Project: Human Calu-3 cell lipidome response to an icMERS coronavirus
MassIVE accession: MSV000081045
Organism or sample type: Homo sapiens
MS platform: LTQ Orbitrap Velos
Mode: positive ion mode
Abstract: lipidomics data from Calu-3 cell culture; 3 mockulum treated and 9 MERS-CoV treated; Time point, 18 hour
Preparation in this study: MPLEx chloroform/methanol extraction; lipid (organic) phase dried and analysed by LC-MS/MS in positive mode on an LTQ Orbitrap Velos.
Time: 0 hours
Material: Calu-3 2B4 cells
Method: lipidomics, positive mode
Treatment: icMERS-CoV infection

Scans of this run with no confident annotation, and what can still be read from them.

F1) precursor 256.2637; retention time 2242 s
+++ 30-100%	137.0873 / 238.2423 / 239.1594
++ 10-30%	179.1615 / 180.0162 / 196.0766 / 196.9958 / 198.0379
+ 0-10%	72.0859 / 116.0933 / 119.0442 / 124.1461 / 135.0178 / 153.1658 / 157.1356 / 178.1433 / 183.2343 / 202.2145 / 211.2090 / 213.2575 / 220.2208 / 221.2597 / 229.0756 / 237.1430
Tentative composition C16H34NO+. Much of the strong signal is not assigned to this ion.

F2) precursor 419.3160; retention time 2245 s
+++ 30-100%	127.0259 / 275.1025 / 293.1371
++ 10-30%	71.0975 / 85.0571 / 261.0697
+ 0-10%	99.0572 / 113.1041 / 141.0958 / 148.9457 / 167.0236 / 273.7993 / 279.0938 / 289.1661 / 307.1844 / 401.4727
Composition C26H43O4+; not identified further. A better scan would help confirm this. Much of the strong signal is not assigned to this ion.

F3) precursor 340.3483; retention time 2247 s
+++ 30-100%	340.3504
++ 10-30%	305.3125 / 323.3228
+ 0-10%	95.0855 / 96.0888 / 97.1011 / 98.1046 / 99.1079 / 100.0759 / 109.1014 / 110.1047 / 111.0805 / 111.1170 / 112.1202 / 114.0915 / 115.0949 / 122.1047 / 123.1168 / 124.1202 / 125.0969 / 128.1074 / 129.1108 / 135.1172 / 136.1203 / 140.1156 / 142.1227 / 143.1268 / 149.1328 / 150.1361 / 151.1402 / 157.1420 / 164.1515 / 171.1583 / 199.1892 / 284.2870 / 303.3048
Losses from the precursor: NH3 to 323.3228, H2O + NH3 to 305.3125. By mass alone: 135.1172 C10H15+, 128.1074 C7H14NO+, 125.0969 C8H13O+, 123.1168 C9H15+, 114.0915 C6H12NO+, 111.1170 C8H15+, 111.0805 C7H11O+, 109.1014 C8H13+, 100.0759 C5H10NO+, 97.1011 C7H13+, 95.0855 C7H11+.

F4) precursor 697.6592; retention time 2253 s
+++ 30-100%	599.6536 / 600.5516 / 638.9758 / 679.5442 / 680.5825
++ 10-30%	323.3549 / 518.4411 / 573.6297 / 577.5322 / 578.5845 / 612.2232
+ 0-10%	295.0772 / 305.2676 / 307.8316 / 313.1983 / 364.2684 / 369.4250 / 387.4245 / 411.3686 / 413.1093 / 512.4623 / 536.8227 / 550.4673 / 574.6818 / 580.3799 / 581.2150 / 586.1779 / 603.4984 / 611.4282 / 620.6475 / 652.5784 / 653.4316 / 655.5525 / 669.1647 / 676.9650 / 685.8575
Tentative composition C44H86N2NaO2+. Another ion of the same compound would help confirm this.

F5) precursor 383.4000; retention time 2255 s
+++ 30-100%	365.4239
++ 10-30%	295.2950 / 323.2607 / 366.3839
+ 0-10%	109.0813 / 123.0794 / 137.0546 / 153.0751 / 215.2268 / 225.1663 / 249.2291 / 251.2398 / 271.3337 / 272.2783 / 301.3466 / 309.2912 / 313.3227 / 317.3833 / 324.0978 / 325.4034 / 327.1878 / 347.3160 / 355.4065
Tentative composition C24H51N2O+. A better scan would help confirm this.

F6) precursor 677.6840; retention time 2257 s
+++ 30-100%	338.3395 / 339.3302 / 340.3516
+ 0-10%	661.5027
Composition C44H87N2O2+; not identified further. What was isolated is the M+2 isotope of that ion.

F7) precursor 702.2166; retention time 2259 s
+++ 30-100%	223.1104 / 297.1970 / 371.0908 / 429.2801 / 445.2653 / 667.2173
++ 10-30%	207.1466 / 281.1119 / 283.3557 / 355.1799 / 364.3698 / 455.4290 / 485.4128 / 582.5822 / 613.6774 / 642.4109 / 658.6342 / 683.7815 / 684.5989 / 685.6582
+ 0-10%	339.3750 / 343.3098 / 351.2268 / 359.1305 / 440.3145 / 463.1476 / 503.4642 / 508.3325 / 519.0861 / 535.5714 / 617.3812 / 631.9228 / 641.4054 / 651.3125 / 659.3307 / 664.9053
Likely siloxane background ion. A better scan would help confirm this.

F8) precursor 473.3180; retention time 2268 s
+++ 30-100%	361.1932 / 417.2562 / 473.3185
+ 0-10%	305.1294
Likely formula C29H45O3P ([M+H]+, ion C29H46O3P+).
Candidates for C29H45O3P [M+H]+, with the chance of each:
  CC(C)(C)c1ccc(OP(C)(=O)Oc2ccc(C(C)(C)C)cc2C(C)(C)C)c(C(C)(C)C)c1 (0.30)
  bis(2,4-ditert-butylphenyl) methyl phosphite, COP(Oc1ccc(C(C)(C)C)cc1C(C)(C)C)Oc1ccc(C(C)(C)C)cc1C(C)(C)C (0.11)
  Cc1cc(C(C)(C)C)c(OP(O)Oc2ccc(C(C)(C)C)cc2C(C)(C)C)c(C(C)(C)C)c1 (0.04)
  Cc1cc(C(C)(C)C)cc(C(C)(C)C)c1OP(O)Oc1ccc(C(C)(C)C)cc1C(C)(C)C (0.03)
  none of these (0.52)
Assigned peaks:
  473.3185 C29H46O3P+ (precursor)
  417.2562 C25H38O3P+ (loss of C4H8)
  361.1932 C21H30O3P+ (loss of C8H16)

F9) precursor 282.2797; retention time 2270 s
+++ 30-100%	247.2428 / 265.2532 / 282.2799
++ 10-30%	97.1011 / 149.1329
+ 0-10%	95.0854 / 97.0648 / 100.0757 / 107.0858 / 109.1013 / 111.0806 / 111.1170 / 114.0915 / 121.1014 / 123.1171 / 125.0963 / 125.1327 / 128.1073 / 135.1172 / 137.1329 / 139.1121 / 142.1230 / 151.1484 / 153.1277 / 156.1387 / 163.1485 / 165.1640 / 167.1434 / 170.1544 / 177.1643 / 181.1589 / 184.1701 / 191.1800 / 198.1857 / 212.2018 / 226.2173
A weak lead: FA 18:1 amide, C18H35NO, [M+H]+.
Assigned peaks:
  282.2799 C18H36NO+ (precursor)
  265.2532 C18H33O+ (loss of NH3)
  247.2428 C18H31+ (loss of H2O + NH3)
  226.2173 C14H28NO+ (loss of C4H8)
  212.2018 C13H26NO+ (loss of C5H10)
  198.1857 C12H24NO+ (loss of C6H12)
  184.1701 C11H22NO+ (loss of C7H14)
  181.1589 C12H21O+ (loss of C6H15N)
  170.1544 C10H20NO+ (loss of C8H16)
  167.1434 C11H19O+ (loss of C7H17N)
  165.1640 C12H21+ (loss of C6H15NO)
  156.1387 C9H18NO+ (loss of C9H18)
  153.1277 C10H17O+ (loss of C8H19N)
  151.1484 C11H19+ (loss of C7H17NO)
  149.1329 C11H17+ (loss of C7H19NO)
  142.1230 C8H16NO+ (loss of C10H20)
  139.1121 C9H15O+ (loss of C9H21N)
  137.1329 C10H17+ (loss of C8H19NO)
  135.1172 C10H15+ (loss of C8H21NO)
  128.1073 C7H14NO+ (loss of C11H22)
  125.1327 C9H17+ (loss of C9H19NO)
  125.0963 C8H13O+ (loss of C10H23N)
  123.1171 C9H15+ (loss of C9H21NO)
  121.1014 C9H13+ (loss of C9H23NO)
  114.0915 C6H12NO+ (loss of C12H24)
  111.1170 C8H15+ (loss of C10H21NO)
  111.0806 C7H11O+ (loss of C11H25N)
  109.1013 C8H13+ (loss of C10H23NO)
  107.0858 C8H11+ (loss of C10H25NO)
  100.0757 C5H10NO+ (loss of C13H26)
  97.1011 C7H13+ (loss of C11H23NO)
  97.0648 C6H9O+ (loss of C12H27N)
  95.0854 C7H11+ (loss of C11H25NO)

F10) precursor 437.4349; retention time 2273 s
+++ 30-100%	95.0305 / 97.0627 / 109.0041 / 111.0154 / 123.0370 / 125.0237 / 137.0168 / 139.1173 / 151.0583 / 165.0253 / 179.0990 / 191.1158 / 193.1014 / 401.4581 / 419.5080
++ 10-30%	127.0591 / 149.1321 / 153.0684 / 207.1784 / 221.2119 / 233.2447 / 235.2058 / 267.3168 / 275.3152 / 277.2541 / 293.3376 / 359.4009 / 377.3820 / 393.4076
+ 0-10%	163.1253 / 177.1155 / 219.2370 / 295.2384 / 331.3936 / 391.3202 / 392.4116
Composition C29H57O2+; not identified further. A better scan would help confirm this. Much of the strong signal is not assigned to this ion.

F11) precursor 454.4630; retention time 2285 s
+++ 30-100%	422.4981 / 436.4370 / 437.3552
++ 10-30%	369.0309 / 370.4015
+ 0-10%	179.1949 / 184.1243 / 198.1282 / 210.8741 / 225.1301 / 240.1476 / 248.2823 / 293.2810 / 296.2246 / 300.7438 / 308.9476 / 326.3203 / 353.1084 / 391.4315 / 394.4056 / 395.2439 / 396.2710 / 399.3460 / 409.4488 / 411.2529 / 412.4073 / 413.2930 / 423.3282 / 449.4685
Tentative composition C29H60NO2+. A better scan would help confirm this. Much of the strong signal is not assigned to this ion.

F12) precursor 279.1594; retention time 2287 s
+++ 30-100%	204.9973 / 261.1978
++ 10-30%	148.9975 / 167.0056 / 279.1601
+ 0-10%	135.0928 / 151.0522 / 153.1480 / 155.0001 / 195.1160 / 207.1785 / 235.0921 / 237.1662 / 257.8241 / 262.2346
Composition C16H23O4+; not identified further. A better scan would help confirm this. Much of the strong signal is not assigned to this ion.

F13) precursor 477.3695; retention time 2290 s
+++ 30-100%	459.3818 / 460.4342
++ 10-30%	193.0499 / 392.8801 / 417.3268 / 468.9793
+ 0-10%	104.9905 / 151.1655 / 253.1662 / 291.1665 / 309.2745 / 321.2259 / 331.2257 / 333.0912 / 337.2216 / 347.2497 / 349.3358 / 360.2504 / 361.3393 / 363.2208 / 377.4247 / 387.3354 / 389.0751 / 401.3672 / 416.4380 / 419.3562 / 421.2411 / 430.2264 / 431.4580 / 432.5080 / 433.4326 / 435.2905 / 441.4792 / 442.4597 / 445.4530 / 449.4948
Tentative composition C28H49N2O4+. A better scan would help confirm this. Much of the strong signal is not assigned to this ion.

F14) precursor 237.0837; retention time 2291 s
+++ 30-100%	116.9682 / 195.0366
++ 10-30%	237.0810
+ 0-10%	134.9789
Probably not a sample metabolite as such: calcium adduct ion, CaC8H21O3S+.

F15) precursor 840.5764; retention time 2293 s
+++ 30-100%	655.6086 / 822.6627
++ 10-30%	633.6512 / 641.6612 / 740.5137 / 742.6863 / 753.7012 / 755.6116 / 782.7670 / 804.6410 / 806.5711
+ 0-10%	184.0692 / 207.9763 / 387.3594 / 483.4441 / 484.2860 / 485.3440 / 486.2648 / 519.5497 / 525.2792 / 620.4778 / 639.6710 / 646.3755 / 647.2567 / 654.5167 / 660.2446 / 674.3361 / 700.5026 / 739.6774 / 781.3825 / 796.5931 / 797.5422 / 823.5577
Tentative composition C46H83NO10P+. Much of the strong signal is not assigned to this ion.

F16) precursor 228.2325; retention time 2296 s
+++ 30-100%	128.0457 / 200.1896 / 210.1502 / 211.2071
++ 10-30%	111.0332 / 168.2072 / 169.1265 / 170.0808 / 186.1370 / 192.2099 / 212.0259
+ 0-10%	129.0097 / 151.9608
Tentative composition C14H30NO+. Much of the strong signal is not assigned to this ion.
